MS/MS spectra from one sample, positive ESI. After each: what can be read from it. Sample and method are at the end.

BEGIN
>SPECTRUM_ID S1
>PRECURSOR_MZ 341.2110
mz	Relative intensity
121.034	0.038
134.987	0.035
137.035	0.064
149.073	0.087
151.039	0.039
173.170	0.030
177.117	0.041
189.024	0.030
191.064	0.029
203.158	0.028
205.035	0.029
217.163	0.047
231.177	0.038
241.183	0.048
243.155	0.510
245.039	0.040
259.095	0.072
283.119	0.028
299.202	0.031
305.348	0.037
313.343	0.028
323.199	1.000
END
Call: Ion formula probably C22H29O3+. Estimated probability 0.85. RT 5082 s. Energy setting: 35.
Annotated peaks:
  323.199 = C22H27O2+

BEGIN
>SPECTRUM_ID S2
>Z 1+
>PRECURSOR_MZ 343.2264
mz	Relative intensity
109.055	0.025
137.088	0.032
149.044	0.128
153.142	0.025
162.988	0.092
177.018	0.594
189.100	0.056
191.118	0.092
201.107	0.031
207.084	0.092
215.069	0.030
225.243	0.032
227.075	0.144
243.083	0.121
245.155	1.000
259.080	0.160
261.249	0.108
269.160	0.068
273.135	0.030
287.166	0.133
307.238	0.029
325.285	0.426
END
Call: Ion formula probably C22H31O3+. Some main peaks are unassigned, so the spectrum may be mixed. RT 5086 s. Energy setting: 35.

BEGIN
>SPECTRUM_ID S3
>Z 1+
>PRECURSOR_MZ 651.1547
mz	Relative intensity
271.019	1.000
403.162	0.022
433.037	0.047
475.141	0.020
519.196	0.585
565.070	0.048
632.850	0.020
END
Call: Candidate ion formulas, none certain: C23H32N4O16P+ (score 0.13, explains 95%). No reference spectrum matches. RT 4926 s. Energy setting: 35.

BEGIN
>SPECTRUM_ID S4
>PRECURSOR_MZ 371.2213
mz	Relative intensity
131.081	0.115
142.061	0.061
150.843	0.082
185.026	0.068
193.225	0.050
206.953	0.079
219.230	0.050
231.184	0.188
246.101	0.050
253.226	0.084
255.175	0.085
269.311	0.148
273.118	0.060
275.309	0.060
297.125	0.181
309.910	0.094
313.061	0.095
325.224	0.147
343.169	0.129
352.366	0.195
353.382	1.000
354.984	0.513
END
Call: No confident formula. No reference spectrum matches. RT 4984 s. Energy setting: 35.

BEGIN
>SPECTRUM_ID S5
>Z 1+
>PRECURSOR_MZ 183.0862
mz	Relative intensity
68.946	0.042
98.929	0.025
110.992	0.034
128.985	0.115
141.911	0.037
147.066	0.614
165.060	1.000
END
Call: Ion formula probably C6H15O6+. Some main peaks are unassigned, so the spectrum may be mixed. RT 4907 s. Energy setting: 35.

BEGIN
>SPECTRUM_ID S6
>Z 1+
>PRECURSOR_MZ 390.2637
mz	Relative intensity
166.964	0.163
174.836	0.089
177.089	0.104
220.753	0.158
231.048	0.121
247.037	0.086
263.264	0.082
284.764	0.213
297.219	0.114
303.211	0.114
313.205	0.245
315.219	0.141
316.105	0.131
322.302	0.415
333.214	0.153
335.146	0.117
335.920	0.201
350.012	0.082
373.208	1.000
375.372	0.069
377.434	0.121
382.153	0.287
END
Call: Ion formula probably C23H36NO4+. Some main peaks are unassigned, so the spectrum may be mixed. RT 4984 s. Energy setting: 35.

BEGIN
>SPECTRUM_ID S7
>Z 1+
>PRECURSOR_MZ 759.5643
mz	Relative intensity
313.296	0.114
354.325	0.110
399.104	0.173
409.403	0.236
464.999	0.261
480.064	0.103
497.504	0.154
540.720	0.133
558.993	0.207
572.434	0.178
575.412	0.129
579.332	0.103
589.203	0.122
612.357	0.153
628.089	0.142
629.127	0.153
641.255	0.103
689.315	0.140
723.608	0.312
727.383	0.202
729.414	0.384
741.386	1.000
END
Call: Ion formula probably C41H80N2O8P+. Some main peaks are unassigned, so the spectrum may be mixed. RT 5290 s. Energy setting: 35.

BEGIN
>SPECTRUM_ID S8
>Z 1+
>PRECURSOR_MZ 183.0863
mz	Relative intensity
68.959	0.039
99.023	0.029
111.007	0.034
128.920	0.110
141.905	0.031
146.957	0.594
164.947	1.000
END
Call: Ion formula probably C6H15O6+. Some main peaks are unassigned, so the spectrum may be mixed. RT 5103 s. Energy setting: 35.

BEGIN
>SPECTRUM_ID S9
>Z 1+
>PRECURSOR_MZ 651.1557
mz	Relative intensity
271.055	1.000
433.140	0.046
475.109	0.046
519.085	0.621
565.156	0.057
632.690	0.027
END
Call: Ion formula probably C29H31O17+. Estimated probability 0.52. RT 5176 s. Energy setting: 35.
Candidates, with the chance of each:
  Malonylapiin, O=C(O)CC(=O)OCC1OC(Oc2cc(O)c3c(=O)cc(-c4ccc(O)cc4)oc3c2)C(OC2OCC(O)(CO)C2O)C(O)C1O as [M+H]+: 0.14
  O=C(O)CC(=O)OCC1OC(Oc2cc3c(O)cc(O)cc3[o+]c2-c2ccc(O)cc2)C(OC2OCC(O)C(O)C2O)C(O)C1O as [M]+: 0.03
  none of these: 0.83
Annotated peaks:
  565.156 = C26H29O14+
  475.109 = C19H23O14+

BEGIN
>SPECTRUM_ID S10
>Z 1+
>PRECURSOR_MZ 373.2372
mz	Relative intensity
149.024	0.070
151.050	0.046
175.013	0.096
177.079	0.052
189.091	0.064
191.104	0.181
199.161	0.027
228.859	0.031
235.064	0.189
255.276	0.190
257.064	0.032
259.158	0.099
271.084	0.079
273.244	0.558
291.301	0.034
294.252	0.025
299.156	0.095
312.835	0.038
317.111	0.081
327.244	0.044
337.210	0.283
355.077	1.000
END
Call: Ion formula probably C23H33O4+. Another ion of the same compound would help confirm this. Some main peaks are unassigned, so the spectrum may be mixed. RT 5000 s. Energy setting: 35.

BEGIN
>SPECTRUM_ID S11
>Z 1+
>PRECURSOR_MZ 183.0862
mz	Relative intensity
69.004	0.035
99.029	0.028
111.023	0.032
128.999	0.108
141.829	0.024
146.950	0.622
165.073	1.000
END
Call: Ion formula probably C6H15O6+. RT 5324 s. Energy setting: 35.

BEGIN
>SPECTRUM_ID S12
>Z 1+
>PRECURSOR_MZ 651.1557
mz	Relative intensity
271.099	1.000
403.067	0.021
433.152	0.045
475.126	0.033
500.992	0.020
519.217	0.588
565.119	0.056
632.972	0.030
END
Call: Candidate ion formulas, none certain: C21H37N2O17P2+ (score 0.52, explains 87%). The first would be C21H36N2O17P2 as [M+H]+. Assuming C21H37N2O17P2+: fragments: 565.119 C17H31N2O15P2+, 433.152 C19H31O7P2+. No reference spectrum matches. RT 5146 s. Energy setting: 35.

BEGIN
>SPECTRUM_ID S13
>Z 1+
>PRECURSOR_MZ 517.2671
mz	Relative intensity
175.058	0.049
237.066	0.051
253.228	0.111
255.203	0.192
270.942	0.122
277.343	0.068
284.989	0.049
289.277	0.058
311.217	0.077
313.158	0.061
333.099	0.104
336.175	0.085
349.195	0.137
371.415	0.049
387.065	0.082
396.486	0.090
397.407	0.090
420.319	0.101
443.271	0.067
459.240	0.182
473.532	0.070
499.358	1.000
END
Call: Ion formula probably C29H36F3N2O3+. Some main peaks are unassigned, so the spectrum may be mixed. RT 5306 s. Energy setting: 35.

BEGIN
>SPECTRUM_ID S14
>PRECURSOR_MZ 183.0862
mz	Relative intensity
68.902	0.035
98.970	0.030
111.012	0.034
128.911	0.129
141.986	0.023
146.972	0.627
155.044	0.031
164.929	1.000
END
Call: Ion formula probably C6H15O6+. Some main peaks are unassigned, so the spectrum may be mixed. RT 5270 s. Energy setting: 35.

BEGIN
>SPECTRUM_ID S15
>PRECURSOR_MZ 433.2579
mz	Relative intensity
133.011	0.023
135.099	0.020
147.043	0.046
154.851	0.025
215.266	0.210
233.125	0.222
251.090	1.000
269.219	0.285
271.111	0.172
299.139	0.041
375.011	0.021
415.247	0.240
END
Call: Ion formula probably C25H37O6+. RT 5040 s. Energy setting: 35.

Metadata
Listed for the study as a whole: Petroselinum crispum, blank sample
Instrument: LTQ-FT (Thermo Fisher Scientific)
Run details: treatment: greenhouse grown, 15N labeled; tissue: shoot; organism: Petroselinum crispum; cultivar: Paramount
Title: LC-MS analysis of parsley
